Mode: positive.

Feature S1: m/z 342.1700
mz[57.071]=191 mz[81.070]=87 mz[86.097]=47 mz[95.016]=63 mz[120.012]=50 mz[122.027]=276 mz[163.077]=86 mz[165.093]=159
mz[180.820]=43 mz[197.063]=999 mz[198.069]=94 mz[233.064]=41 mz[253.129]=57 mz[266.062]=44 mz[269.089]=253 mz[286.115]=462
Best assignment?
Low-mass fragments fit 81.070 C6H9+, 57.071 C4H9+. No formula scored well. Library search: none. Retention 233 s.

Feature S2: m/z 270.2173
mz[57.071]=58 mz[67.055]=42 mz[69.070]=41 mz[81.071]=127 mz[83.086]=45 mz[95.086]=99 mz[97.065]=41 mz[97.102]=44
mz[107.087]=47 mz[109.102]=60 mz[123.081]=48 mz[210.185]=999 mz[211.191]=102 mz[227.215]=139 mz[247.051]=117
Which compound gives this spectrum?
Ion C14H28N3O2+, likely [M+H]+ of C14H27N3O2; structure open. Retention 183 s.
Peaks:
- 210.185 = C13H24NO+ (loss of CH4N2O)
- 123.081 = C8H11O+ (loss of C6H17N3O)
- 109.102 = C8H13+ (loss of C6H15N3O2)
- 107.087 = C8H11+ (loss of C6H17N3O2)
- 97.102 = C7H13+ (loss of C7H15N3O2)
- 97.065 = C6H9O+ (loss of C8H19N3O)
- 95.086 = C7H11+ (loss of C7H17N3O2)
- 83.086 = C6H11+ (loss of C8H17N3O2)
- 81.071 = C6H9+ (loss of C8H19N3O2)
- 69.070 = C5H9+
- 67.055 = C5H7+
- 57.071 = C4H9+

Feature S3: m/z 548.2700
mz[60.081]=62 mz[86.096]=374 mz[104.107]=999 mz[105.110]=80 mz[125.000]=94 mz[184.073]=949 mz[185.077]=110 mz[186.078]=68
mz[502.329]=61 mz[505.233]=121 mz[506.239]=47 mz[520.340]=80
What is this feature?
Best ion formula, uncertain: C27H44NNaO7P+. Another ion of the same compound would help confirm this. Retention 300 s.
Peaks:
- 505.233 = C25H39NaO7P+ (loss of C2H5N)
- 104.107 = C5H14NO+
- 86.096 = C5H12N+
- 60.081 = C3H10N+

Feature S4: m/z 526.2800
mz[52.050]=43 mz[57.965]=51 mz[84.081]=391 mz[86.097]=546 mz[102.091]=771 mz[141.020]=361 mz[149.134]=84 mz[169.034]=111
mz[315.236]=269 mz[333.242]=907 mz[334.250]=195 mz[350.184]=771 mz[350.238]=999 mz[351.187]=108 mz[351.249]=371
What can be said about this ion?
Low-mass fragments fit 86.097 C5H12N+, 84.081 C5H10N+. No formula scored well. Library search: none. Retention 200 s.

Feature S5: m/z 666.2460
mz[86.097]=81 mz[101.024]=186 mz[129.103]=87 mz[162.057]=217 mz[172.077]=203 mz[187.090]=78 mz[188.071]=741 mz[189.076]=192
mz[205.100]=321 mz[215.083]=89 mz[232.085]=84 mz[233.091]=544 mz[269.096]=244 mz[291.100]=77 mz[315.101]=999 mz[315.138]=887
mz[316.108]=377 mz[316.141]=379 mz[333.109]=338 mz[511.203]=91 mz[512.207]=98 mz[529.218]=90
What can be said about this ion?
Low-mass fragments fit 86.097 C5H12N+. No formula scored well. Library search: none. Retention 241 s.

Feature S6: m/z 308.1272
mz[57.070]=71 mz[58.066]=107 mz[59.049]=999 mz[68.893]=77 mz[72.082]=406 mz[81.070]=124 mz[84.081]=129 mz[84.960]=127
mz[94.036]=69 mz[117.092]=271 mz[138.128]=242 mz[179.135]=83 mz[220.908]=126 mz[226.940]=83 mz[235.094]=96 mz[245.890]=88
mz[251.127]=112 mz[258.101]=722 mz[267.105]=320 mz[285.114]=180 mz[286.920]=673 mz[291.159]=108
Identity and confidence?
Low-mass fragments fit 138.128 C9H16N+, 117.092 C6H13O2+, 84.081 C5H10N+, 81.070 C6H9+, 72.082 C4H10N+, 59.049 C3H7O+, 58.066 C3H8N+, 57.070 C4H9+. No formula scored well. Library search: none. Retention 169 s.

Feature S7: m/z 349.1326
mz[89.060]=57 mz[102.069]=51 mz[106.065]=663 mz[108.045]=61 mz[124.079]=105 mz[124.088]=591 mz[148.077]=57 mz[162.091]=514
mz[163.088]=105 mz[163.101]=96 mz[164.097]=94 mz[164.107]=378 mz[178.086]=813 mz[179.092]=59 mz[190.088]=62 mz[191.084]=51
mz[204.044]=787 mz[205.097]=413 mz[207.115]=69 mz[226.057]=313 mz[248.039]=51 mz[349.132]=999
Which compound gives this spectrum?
[M+H]+ of C16H20N4O3S; a weak lead is Cc1cc(C)nc(NS(=O)(=O)c2ccc(NC(=O)C(C)C)cc2)n1 or something close to it. Class: Benzene and substituted derivatives. Retention 172 s.
Peaks:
- 349.132 = C16H21N4O3S+ (precursor)
- 248.039 = C12H10NO3S+ (loss of C4H11N3)
- 226.057 = C13H10N2S+•
- 205.097 = C11H13N2O2+ (loss of C5H8N2OS)
- 191.084 = C7H15N2O2S+ (loss of C9H6N2O)
- 178.086 = C10H12NO2+ (loss of C6H9N3OS)
- 164.107 = C10H14NO+ (loss of C6H7N3O2S)
- 163.101 = C5H15N4S+ (loss of C11H6O3)
- 162.091 = C10H12NO+ (loss of C6H9N3O2S)
- 108.045 = C6H6NO+
- 106.065 = C7H8N+

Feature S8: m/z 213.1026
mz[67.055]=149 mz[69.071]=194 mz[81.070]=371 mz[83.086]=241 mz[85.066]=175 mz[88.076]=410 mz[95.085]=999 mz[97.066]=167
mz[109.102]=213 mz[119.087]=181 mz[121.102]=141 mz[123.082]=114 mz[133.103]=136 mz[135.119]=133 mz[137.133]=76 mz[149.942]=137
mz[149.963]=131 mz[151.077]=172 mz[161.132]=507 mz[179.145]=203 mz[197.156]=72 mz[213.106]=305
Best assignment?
Ion formula C13H13N2O+; adduct and structure open. This scan alone may not settle the call. Retention 213 s.

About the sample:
Species: Homo sapiens
Acquired on: Q Exactive
Preparation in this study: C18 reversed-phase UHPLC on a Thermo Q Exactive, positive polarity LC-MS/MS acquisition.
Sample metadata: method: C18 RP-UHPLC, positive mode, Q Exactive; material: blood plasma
Data set: ONR HumanStudy
Accession: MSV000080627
